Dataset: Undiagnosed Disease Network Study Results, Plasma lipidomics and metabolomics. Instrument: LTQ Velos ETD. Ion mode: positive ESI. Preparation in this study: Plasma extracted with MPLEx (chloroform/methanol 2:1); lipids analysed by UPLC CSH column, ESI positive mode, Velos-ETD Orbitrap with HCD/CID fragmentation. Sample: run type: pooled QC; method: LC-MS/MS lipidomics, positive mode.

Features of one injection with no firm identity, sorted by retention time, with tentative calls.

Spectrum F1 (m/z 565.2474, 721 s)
565.2485 = 247 [C29H43O7P2+ (precursor)]
509.1855 = 999 [C25H35O7P2+]
453.1228 = 574 [C21H27O7P2+]
397.0600 = 127 [C17H19O7P2+]
377.0916 = 60 [C15H23O7P2+]
335.1774 = 150 [C19H28O3P+]
297.1248 = 83 [C15H22O4P+]
279.1144 = 515 [C15H20O3P+]
271.2057 = 290 [C19H27O+]
241.0626 = 63 [C11H14O4P+]
223.0520 = 632 [C11H12O3P+]
215.1431 = 242 [C15H19O+]
213.1639 = 58 [C16H21+]
159.0804 = 73 [C11H11O+]
Annotation: Best ion formula, uncertain: C29H43O7P2+.

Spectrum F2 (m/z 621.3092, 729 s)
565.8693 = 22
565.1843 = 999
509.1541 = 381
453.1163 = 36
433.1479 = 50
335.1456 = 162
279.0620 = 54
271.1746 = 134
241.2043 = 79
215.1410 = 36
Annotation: Composition C33H51O7P2+; not identified further. This scan alone may not settle the call. Some main peaks are unassigned, so the spectrum may be mixed.

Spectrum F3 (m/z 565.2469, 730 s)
565.2489 = 260 [C29H43O7P2+ (precursor)]
509.1855 = 999 [C25H35O7P2+]
453.1231 = 604 [C21H27O7P2+]
397.0598 = 119 [C17H19O7P2+]
377.0912 = 72 [C15H23O7P2+]
335.1772 = 142 [C19H28O3P+]
297.1243 = 78 [C15H22O4P+]
279.1144 = 559 [C15H20O3P+]
271.2057 = 293 [C19H27O+]
241.0627 = 74 [C11H14O4P+]
223.0520 = 637 [C11H12O3P+]
215.1430 = 283 [C15H19O+]
159.0806 = 74 [C11H11O+]
104.1068 = 335
Annotation: Best ion formula, uncertain: C29H43O7P2+.

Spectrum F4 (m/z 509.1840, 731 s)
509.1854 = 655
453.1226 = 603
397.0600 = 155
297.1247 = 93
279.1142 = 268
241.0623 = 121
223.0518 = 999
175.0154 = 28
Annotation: Likely metal adduct ion.

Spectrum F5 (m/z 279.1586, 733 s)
241.7589 = 20
227.0793 = 23
223.0518 = 312
215.1435 = 50 [C15H19O+]
211.2293 = 20
205.0406 = 46
149.0232 = 999 [C8H5O3+]
95.0851 = 21
Annotation: Tentatively Dibutyl phthalate, CCCCOC(=O)c1ccccc1C(=O)OCCCC or a related isomer (C16H22O4, [M+H]+). Class: Benzene and substituted derivatives.
Candidates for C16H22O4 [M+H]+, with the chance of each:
  Dibutyl phthalate, CCCCOC(=O)c1ccccc1C(=O)OCCCC: 0.51
  Diisobutyl phthalate, CC(C)COC(=O)c1ccccc1C(=O)OCC(C)C: 0.09
  Octyl hydrogen phthalate, CCCCCCCCOC(=O)c1ccccc1C(=O)O: 0.04
  something else: 0.36

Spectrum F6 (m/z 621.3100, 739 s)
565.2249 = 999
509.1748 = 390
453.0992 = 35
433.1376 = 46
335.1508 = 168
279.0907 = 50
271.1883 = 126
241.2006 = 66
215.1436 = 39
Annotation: Composition C33H51O7P2+; not identified further. This scan alone may not settle the call. Some main peaks are unassigned, so the spectrum may be mixed.

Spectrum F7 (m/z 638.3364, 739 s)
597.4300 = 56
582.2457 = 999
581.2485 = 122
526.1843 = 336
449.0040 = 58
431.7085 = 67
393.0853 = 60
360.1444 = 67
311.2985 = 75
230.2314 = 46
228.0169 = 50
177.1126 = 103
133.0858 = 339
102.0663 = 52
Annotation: Composition C33H54NO7P2+; not identified further. Another ion of the same compound would help confirm this. Some main peaks are unassigned, so the spectrum may be mixed.

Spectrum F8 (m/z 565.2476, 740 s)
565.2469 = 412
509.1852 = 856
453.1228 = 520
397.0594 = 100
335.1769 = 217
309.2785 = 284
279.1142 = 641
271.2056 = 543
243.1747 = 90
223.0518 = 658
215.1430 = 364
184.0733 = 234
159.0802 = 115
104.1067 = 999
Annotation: Losses from the precursor: C4H8 to 509.1852. By mass alone: 104.1067 C5H14NO+. Commonly read as 104.1067 (choline), though other structures fit.
